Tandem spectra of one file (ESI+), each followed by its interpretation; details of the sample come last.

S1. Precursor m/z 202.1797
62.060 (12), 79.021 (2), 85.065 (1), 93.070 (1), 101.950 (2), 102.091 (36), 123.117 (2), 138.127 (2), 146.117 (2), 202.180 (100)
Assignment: [M+H]+ of C11H23NO2, probably 4-Hydroxy-1-(2-hydroxyethyl)-2,2,6,6-tetramethylpiperidine, CC1(C)CC(O)CC(C)(C)N1CCO. Elutes at 1.0 min.
Peak formulas, by exact mass: 202.180 = C11H24NO2+ precursor; 146.117 = C7H16NO2+ (loss of C4H8); 138.127 = C9H16N+ (loss of C2H8O2); 123.117 = C9H15+ (loss of C2H9NO2); 102.091 = C5H12NO+; 85.065 = C5H9O+; 62.060 = C2H8NO+
Candidates for C11H23NO2 [M+H]+, with the chance of each: 4-Hydroxy-1-(2-hydroxyethyl)-2,2,6,6-tetramethylpiperidine, CC1(C)CC(O)CC(C)(C)N1CCO: 78%; 1-(2-hydroxyethyl)-2,2,5,6-tetramethylpiperidin-4-ol, CC1C(O)CC(C)(C)N(CCO)C1C: 4%; 1-(2-hydroxyethyl)-2,2,5,5-tetramethylpiperidin-4-ol, CC1(C)CN(CCO)C(C)(C)CC1O: 4%; not listed: 14%

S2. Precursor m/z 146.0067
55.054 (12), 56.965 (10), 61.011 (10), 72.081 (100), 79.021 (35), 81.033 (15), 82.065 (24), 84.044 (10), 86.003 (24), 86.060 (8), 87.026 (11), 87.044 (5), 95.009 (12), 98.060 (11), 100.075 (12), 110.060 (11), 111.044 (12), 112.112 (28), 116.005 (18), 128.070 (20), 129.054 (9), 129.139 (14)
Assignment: Not annotated. Elutes at 1.0 min.

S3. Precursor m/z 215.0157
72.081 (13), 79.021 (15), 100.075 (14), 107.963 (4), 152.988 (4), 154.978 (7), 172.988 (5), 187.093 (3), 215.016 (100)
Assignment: Unknown. Elutes at 1.0 min.

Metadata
Organism or sample type: Nicotiana benthamiana
MS platform: Q Exactive
Preparation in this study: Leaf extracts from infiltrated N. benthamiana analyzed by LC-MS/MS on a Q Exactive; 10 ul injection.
Material: leaf
Genotype: expressing PmSPS1 and PmSPS2
Treatment: cinnamic acid-d6 injection
Data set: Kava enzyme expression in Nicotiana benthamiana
